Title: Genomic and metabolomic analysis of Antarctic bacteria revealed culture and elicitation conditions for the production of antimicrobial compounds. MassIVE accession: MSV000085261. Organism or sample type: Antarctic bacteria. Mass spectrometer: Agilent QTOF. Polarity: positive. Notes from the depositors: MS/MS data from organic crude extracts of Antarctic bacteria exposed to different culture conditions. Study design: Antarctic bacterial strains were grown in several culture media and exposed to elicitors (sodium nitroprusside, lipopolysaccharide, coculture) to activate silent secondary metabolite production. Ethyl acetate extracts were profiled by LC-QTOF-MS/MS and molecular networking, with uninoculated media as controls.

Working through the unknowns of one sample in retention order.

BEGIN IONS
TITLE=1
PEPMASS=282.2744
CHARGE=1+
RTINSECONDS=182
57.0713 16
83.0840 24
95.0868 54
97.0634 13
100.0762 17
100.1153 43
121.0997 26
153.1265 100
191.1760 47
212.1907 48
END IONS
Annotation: Low-mass fragments fit 57.0713 C4H9+.

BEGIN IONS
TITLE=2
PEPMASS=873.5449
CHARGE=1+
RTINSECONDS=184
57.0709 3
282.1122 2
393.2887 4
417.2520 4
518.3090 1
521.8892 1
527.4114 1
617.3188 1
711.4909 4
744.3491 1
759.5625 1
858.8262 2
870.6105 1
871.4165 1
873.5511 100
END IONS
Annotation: Mass differences fit C6H10O5 to 711.4909. Low-mass fragments fit 57.0709 C4H9+.

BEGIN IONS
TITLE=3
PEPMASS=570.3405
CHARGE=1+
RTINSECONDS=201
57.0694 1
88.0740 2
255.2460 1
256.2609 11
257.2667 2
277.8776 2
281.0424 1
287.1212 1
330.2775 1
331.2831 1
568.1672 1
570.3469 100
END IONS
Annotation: Low-mass fragments fit 88.0740 C4H10NO+, 57.0694 C4H9+.

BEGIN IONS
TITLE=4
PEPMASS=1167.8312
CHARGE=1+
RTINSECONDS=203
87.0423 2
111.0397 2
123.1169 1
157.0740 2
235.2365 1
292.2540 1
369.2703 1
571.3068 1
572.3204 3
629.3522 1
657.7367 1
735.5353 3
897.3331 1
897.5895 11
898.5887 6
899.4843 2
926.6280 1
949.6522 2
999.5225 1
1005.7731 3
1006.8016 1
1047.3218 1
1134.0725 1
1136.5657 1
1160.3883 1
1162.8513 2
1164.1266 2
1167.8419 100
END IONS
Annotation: Mass differences fit C6H10O5 to 1005.7731. Low-mass fragments fit 123.1169 C9H15+, 87.0423 C4H7O2+.

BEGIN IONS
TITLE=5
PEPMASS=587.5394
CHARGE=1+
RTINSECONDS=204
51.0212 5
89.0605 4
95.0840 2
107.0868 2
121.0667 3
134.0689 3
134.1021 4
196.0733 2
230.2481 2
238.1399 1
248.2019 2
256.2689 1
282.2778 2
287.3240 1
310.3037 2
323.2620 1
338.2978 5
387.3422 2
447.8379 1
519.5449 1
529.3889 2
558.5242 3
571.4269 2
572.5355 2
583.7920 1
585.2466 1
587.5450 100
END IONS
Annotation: Low-mass fragments fit 107.0868 C8H11+, 89.0605 C4H9O2+. Possible markers: 89.0605 (polyethylene glycol unit).

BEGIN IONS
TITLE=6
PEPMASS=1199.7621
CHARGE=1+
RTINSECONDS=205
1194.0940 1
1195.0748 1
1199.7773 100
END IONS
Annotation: Tentative composition C73H108NaO12+. A better scan would help confirm this.

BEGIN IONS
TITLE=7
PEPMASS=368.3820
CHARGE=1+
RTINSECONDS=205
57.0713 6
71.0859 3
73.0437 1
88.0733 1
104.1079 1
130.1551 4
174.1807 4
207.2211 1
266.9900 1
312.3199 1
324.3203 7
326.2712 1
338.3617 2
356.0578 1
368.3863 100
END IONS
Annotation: Mass differences fit C4H8 to 312.3199. Low-mass fragments fit 104.1079 C5H14NO+, 71.0859 C5H11+, 57.0713 C4H9+. Possible markers: 104.1079 (choline).

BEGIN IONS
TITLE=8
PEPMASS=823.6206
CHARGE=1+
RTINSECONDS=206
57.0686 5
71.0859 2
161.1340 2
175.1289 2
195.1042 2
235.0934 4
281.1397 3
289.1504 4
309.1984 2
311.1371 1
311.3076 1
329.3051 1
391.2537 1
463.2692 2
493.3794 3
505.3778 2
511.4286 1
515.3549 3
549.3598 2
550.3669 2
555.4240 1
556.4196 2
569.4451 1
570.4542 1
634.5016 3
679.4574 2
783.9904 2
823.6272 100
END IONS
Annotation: Low-mass fragments fit 71.0859 C5H11+, 57.0686 C4H9+.
